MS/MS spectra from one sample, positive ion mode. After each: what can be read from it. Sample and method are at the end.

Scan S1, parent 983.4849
983.4832:999[precursor] 981.5013:322 923.4627:159 623.3587:120 683.3813:109 743.3980:107 981.6317:106 803.4183:94[C41H64NaO14+ (loss of C6H12O6)] 924.4723:68 744.4027:63[C39H61NaO12+•] 684.3829:57[C37H57NaO10+•] 979.6139:47 863.4323:47 864.4448:46
Result: Ion formula probably C47H76NaO20+. A better scan would help confirm this. Eluted at 6.6 min.

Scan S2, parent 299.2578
299.2590:999[precursor] 141.1262:364[C9H17O+ (loss of C9H18O2)] 253.2530:193[C17H33O+ (loss of CH2O2)] 281.2476:128[C18H33O2+ (loss of H2O)] 245.2263:125[C18H29+ (loss of 3 H2O)] 81.0681:121 83.0844:108[C6H11+] 263.2401:96 111.1161:87[C8H15+ (loss of C10H20O3)] 97.1003:77[C7H13+] 240.2322:74 123.1150:69 133.1001:69[C10H13+ (loss of C8H22O3)] 264.2474:53
Result: Likely formula C18H34O3 ([M+H]+, ion C18H35O3+). Eluted at 6.6 min.
Candidates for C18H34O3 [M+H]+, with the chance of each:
- 10-Oxooctadecanoic acid, CCCCCCCCC(=O)CCCCCCCCC(=O)O: 0.26
- FA 18:1+1O, CCCCCCCCC1OC1CCCCCCCC(=O)O: 0.05
- other: 0.69

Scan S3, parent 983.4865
983.4868:999[precursor] 981.5018:318 923.4624:158 981.6271:136 803.4205:92 863.4401:80 924.4703:77 623.3621:71 683.3820:62 921.4803:56[C46H74NaO17+ (loss of CH2O3)] 864.4482:48 563.3337:46[C33H48NaO6+] 804.4214:44 743.3946:35[C39H60NaO12+]
Result: Ion formula probably C47H76NaO20+. A better scan would help confirm this. Eluted at 6.6 min.

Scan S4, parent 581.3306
581.3290:999[precursor] 579.3500:296 521.3094:283 461.2933:209 401.2678:150[C23H38NaO4+ (loss of C6H12O6)] 241.2160:86[C15H29O2+] 519.3284:83[C28H48NaO7+ (loss of CH2O3)] 522.3124:77 133.0869:61 462.2836:57 95.0849:56[C7H11+] 399.2492:45[C23H36NaO4+ (loss of C6H14O6)] 325.2703:44[C18H38NaO3+] 467.2211:40[C22H36NaO9+ (loss of C7H14O)]
Result: Ion formula probably C29H50NaO10+. Eluted at 6.6 min.

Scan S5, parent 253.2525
253.2535:999[precursor] 141.1261:750[C9H17O+ (loss of C8H16)] 235.2448:231 95.0846:225[C7H11+ (loss of C10H22O)] 123.1157:169[C9H15+ (loss of C8H18O)] 81.0693:159[C6H9+ (loss of C11H24O)] 97.1013:152[C7H13+ (loss of C10H20O)] 109.1012:127[C8H13+ (loss of C9H20O)] 142.1302:82 111.1183:74 82.0751:69 137.1282:56 179.1749:46 151.1448:45
Result: Likely formula C17H32O ([M+H]+, ion C17H33O+). Eluted at 6.6 min.

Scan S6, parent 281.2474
141.1267:999[C9H17O+ (loss of C9H16O)] 81.0686:504 83.0844:389[C6H11+ (loss of C12H22O2)] 253.2537:355[C17H33O+ (loss of CO)] 97.0991:340 281.2495:338[precursor] 245.2254:307[C18H29+ (loss of 2 H2O)] 107.0840:306 95.0840:275 123.1170:275[C9H15+ (loss of C9H18O2)] 263.2384:195 109.1015:188[C8H13+ (loss of C10H20O2)] 111.1148:177 142.1303:144
Result: The ion is C18H33O2+. A better scan would help confirm this. Eluted at 6.6 min.

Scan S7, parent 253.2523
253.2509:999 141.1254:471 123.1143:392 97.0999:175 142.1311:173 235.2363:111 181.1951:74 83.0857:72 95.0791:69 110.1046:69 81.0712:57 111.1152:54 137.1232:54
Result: The ion is C17H33O+. A better scan would help confirm this. Eluted at 6.7 min.

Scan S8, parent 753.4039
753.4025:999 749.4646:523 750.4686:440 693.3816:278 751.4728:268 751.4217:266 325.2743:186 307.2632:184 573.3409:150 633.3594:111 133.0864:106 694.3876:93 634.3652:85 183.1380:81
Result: Mass differences fit C2H4O2 to 693.3816, C6H12O6 to 573.3409. Fragments with one fitting formula: 133.0864 C6H13O3+. Possible markers: 133.0864 (polyethylene glycol unit). Eluted at 6.7 min.

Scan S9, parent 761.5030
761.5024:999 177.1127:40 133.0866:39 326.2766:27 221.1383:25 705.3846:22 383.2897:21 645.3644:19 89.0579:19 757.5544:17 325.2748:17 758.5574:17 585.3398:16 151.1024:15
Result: Ion formula probably C40H73O13+. A better scan would help confirm this. Eluted at 6.7 min.

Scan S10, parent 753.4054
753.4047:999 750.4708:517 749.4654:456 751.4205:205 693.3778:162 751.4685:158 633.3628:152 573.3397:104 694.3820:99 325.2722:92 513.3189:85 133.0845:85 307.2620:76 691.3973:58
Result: Mass differences fit C6H12O6 to 573.3397. Eluted at 6.7 min.

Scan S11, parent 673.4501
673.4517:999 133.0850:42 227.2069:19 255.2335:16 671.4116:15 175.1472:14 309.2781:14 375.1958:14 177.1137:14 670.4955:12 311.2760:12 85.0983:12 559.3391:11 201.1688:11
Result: Ion formula probably C36H65O11+. A better scan would help confirm this. Eluted at 6.7 min.

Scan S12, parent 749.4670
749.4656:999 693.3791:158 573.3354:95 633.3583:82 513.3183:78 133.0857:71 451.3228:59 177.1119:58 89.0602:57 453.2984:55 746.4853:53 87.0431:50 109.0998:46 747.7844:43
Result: The ion is C36H70NaO14+. This ion alone may not settle the call. Eluted at 6.7 min.

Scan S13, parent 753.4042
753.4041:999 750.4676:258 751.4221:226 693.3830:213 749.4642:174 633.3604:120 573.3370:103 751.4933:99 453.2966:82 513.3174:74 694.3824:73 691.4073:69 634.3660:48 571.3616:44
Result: Mass differences fit C2H4O2 to 693.3830, C6H12O6 to 573.3370. Eluted at 6.7 min.

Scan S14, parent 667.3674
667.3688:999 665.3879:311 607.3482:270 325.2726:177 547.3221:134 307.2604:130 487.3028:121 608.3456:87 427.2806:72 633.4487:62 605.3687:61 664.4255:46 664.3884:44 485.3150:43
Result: Mass differences fit C2H4O2 to 607.3482, C6H12O6 to 487.3028. Eluted at 6.7 min.

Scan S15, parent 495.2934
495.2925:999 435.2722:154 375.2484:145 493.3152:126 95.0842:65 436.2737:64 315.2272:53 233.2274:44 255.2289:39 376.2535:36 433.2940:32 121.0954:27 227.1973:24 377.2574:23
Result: Ion formula probably C25H44NaO8+. A better scan would help confirm this. Eluted at 6.7 min.

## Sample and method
Organism: Homo sapiens
Mass spectrometer: maXis
Study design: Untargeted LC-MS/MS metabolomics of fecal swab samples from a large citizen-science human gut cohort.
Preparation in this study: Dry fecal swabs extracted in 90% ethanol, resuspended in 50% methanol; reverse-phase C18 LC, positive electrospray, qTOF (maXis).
Sample: extract: 90% ethanol, resuspended in 50% methanol; clinical group: healthy; material: feces
Study: AmericanGut3K dataset
